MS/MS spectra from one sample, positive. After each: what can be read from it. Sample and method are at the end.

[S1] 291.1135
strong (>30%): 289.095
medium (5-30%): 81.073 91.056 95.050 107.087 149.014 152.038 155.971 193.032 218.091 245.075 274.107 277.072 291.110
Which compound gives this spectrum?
Tentative composition C18H15N2O2+. This scan alone may not settle the call. tR 278 s.

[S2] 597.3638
strong (>30%): 180.102 [C10H14NO2+] 357.279 [C24H37O2+]
medium (5-30%): 161.133 [C12H17+] 181.105 261.191 [C11H25N4O3+] 303.166 [C12H23N4O5+] 358.280 415.283 [C26H39O4+]
weak (<5%): 175.148 [C13H19+] 247.167
What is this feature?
Tentative composition C33H49N4O6+. tR 324 s.
Structure candidates for C33H48N4O6 [M+H]+, most likely first: Stercobilinogen, CCC1C(=O)NC(Cc2[nH]c(Cc3[nH]c(CC4NC(=O)C(C)C4CC)c(C)c3CCC(=O)O)c(CCC(=O)O)c2C)C1C, p=44%; none of these, p=56%

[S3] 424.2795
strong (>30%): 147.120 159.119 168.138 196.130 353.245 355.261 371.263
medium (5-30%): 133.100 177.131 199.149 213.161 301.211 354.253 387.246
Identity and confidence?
By mass alone: 168.138 C10H18NO+. No confident formula. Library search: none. tR 279 s.

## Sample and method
Source: Mus musculus
MS platform: impact
Sample: health: healthy; method: C18 RP-UHPLC, Bruker Maxis Impact, positive ESI; extract: methanol-water (1:1); material: caecum tissue
Project: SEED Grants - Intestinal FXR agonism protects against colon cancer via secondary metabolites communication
